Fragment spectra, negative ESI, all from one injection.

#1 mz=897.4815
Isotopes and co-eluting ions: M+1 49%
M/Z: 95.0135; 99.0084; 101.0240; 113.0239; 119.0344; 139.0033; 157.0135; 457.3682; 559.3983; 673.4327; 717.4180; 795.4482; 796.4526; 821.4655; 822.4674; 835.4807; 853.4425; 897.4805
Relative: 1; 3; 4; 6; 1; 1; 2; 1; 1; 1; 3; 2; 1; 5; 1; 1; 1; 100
annotation: C5H3O2-; C4H3O3-; C4H5O3-; C5H5O3-; C4H7O4-; -; C6H5O5-; C30H49O3-; C34H55O6-; -; C40H61O11-; C42H67O14-; -; C44H69O14- (C2H4O3 lost); -; C45H71O14- (CH2O3 lost); -; C46H73O17- precursor
What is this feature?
Tentative composition C46H73O17-. RT = 271 s Energy setting: 30.

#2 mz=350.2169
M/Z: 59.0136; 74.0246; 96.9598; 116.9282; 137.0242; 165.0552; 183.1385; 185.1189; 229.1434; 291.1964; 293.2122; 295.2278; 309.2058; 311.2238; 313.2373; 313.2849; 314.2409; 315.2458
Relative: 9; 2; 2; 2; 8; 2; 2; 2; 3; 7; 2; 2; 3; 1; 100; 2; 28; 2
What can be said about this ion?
Ion C18H34ClO4-, likely [M+Cl]- of C18H34O4; structure open. Likely class: Fatty Acyls. What was isolated is the M+1 isotope of that ion. RT = 256 s Energy setting: 30.

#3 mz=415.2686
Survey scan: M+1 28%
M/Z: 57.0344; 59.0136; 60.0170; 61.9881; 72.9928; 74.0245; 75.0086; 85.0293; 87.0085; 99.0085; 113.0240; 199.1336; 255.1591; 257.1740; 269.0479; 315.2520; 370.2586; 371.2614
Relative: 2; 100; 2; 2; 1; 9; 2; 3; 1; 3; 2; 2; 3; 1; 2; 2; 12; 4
annotation: -; C2H3O2-; -; -; -; -; -; -; -; -; -; -; -; -; -; -; -; -
Which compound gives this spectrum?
Tentative composition C22H39O7-. This ion alone may not settle the call. RT = 254 s Energy setting: 30.

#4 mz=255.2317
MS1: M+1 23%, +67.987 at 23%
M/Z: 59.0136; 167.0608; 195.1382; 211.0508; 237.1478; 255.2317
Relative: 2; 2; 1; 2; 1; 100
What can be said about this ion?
Ion C16H31O2-, likely [M-H]- of C16H32O2; structure open. RT = 270 s Energy setting: 30.

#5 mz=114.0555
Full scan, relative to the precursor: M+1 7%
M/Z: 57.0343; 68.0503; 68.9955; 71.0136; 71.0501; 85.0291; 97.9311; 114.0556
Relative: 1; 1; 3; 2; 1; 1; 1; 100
annotation: C3H5O- (C2H3NO lost); C4H6N- (CH2O2 lost); -; C3H3O2- (C2H5N lost); C4H7O- (HNCO lost); C4H5O2- (CH3N lost); -; C5H8NO2- precursor
Identity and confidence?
Composition C5H8NO2-; not identified further. Likely class: Carboxylic acids and derivatives. RT = 270 s Energy setting: 30.

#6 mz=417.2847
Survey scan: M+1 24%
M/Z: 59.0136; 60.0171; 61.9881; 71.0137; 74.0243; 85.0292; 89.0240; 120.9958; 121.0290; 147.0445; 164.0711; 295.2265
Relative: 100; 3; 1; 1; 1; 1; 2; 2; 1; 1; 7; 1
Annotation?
Candidate ion formulas, none certain: C23H37N4O3- (87% of fragment height); C22H41O7- (68% of fragment height). If right, neutral C23H38N4O3, [M-H]-. Under C23H37N4O3-: peaks explained: 164.0711 C9H10NO2-, 59.0136 C2H3O2-. RT = 255 s Energy setting: 30.

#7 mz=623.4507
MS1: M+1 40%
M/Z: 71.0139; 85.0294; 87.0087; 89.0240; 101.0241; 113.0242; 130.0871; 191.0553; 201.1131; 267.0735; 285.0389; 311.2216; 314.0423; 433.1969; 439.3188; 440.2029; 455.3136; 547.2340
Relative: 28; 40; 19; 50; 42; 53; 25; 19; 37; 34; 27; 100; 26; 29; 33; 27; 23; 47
annotation: C3H3O2-; C4H5O2-; C3H3O3-; C3H5O3-; C4H5O3-; C5H5O3-; -; C7H11O6-; C10H17O4-; -; -; C18H31O4-; -; -; -; -; -; -
What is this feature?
Tentative composition C36H63O8-. This scan alone may not settle the call. RT = 253 s Energy setting: 30.

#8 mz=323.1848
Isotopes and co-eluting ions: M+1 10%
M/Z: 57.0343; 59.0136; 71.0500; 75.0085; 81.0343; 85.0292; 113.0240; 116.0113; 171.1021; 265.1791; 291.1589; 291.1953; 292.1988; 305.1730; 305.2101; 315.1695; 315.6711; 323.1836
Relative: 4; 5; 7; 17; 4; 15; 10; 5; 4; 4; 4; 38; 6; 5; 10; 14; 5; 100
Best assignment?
Composition C18H27O5-; not identified further. This scan alone may not settle the call. RT = 252 s Energy setting: 30.

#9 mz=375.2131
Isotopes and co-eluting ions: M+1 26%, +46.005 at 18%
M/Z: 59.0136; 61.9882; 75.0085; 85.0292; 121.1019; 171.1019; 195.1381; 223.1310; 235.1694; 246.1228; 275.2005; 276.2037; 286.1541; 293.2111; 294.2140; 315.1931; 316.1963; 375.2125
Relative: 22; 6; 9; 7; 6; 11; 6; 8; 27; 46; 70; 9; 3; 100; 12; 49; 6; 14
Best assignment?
Losses from the precursor: C2H4O2 to 315.1931. Fragments with one fitting formula: 171.1019 C9H15O3-, 121.1019 C9H13-, 85.0292 C4H5O2-, 75.0085 C2H3O3-, 59.0136 C2H3O2-. RT = 269 s Energy setting: 30.

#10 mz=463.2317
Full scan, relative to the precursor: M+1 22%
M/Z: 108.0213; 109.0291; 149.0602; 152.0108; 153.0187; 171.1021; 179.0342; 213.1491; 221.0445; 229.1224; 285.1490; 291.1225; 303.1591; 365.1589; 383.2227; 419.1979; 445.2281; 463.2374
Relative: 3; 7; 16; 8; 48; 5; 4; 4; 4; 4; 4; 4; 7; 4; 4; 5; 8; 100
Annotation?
Candidate ion formulas, none certain: C25H35O8- (86% of fragment height). If right, neutral C25H36O8, [M-H]-. Under C25H35O8-: fragments: 365.1589 C19H25O7-, 303.1591 C18H23O4-, 291.1225 C16H19O5-, 285.1490 C18H21O3-, 229.1224 C15H17O2-, 221.0445 C11H9O5-, 213.1491 C12H21O3-, 179.0342 C9H7O4-, 171.1021 C9H15O3-, 153.0187 C7H5O4-, 149.0602 C9H9O2-, 109.0291 C6H5O2-. RT = 269 s Energy setting: 30.

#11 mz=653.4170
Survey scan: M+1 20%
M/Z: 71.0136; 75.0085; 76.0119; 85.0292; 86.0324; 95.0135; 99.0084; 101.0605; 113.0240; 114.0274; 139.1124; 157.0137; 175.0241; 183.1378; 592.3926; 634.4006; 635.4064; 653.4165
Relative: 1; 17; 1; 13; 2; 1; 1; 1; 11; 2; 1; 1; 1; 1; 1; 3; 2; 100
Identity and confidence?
Candidate ion formulas, none certain: C43H57O5- (78% of fragment height). If right, neutral C43H58O5, [M-H]-. Under C43H57O5-: fragments: 635.4064 C43H55O4-, 183.1378 C11H19O2-, 157.0137 C6H5O5-, 139.1124 C9H15O-, 113.0240 C5H5O3-, 101.0605 C5H9O2-, 99.0084 C4H3O3-, 95.0135 C5H3O2-, 85.0292 C4H5O2-, 75.0085 C2H3O3-, 71.0136 C3H3O2-. Losses from the precursor: H2O to 635.4064. RT = 255 s Energy setting: 30.

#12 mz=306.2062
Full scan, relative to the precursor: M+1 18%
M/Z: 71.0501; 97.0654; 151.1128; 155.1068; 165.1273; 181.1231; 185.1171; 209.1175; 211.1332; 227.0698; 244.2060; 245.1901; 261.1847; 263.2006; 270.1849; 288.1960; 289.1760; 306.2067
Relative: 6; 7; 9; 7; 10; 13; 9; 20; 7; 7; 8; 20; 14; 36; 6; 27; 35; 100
annotation: C4H7O-; C6H9O-; C10H15O-; C9H15O2-; C11H17O-; C11H17O2-; C10H17O3-; C12H17O3- (C6H11N lost); C12H19O3- (C6H9N lost); -; C17H26N- (CH2O3 lost); C17H25O- (CH3NO2 lost); C17H25O2- (CH3NO lost); C17H27O2- (HNCO lost); C18H24NO- (2 H2O lost); C18H26NO2- (H2O lost); -; C18H28NO3- precursor
Identity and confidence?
Ion C18H28NO3-, likely [M-H]- of C18H29NO3; structure open. RT = 266 s Energy setting: 30.

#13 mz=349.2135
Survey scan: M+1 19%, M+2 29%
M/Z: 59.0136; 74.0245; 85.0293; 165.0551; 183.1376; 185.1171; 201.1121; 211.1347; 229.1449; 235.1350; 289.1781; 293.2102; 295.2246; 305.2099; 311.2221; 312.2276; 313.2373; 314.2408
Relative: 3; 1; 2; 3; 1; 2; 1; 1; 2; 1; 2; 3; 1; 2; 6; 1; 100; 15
annotation: -; -; -; -; -; -; -; -; -; -; -; -; -; -; -; -; C18H33O4- (HCl lost); -
What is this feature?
Ion C18H34ClO4-, likely [M+Cl]- of C18H34O4; structure open. Likely class: Fatty Acyls. RT = 255 s Energy setting: 30.

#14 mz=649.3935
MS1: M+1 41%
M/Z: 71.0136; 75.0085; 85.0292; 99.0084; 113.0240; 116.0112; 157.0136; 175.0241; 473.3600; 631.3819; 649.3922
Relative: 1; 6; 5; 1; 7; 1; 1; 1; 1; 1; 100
annotation: C3H3O2-; C2H3O3-; C4H5O2-; C4H3O3-; C5H5O3-; -; C6H5O5-; C6H7O6-; -; C36H55O9- (H2O lost); C36H57O10- precursor
Annotation?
Ion C36H57O10-, likely [M-H]- of C36H58O10; structure open. Likely class: Prenol lipids. RT = 254 s Energy setting: 30.
Ranked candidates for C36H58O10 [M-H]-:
- soyasapogenol A 3-O-beta-glucuronide, CC1(C)CC2C3=CCC4C5(C)CCC(OC6OC(C(=O)O)C(O)C(O)C6O)C(C)(CO)C5CCC4(C)C3(C)CCC2(C)C(O)C1O (0.24)
- CC1(C)CCC2(CO)C(O)CC3(C)C(=CCC4C5(C)CCC(OC6OC(C(=O)O)C(O)C(O)C6O)C(C)(CO)C5CCC43C)C2C1 (0.05)
- not listed (0.71)

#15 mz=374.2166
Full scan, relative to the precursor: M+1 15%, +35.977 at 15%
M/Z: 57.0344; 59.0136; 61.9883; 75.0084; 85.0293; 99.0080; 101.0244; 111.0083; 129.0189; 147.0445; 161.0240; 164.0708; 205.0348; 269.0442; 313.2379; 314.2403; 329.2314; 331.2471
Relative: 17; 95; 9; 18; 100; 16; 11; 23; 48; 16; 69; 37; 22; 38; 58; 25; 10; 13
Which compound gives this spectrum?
Fragments with one fitting formula: 129.0189 C5H5O4-, 111.0083 C5H3O3-, 101.0244 C4H5O3-, 99.0080 C4H3O3-, 85.0293 C4H5O2-, 75.0084 C2H3O3-, 59.0136 C2H3O2-, 57.0344 C3H5O-. RT = 254 s Energy setting: 30.

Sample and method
Sample origin: Medicago sativa (alfalfa silage)
MS platform: Thermo Orbitrap Exploris 120
Method: negative mode
Material: alfalfa silage
Treatment: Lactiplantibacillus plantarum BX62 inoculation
Sample metadata: chromatography: Reversed phase; Phenomenex Kinetex HILIC (50 x 2.1 mm, 2.6 μm); factor: BX62 inoculation; sample source: BX62 Silage
Data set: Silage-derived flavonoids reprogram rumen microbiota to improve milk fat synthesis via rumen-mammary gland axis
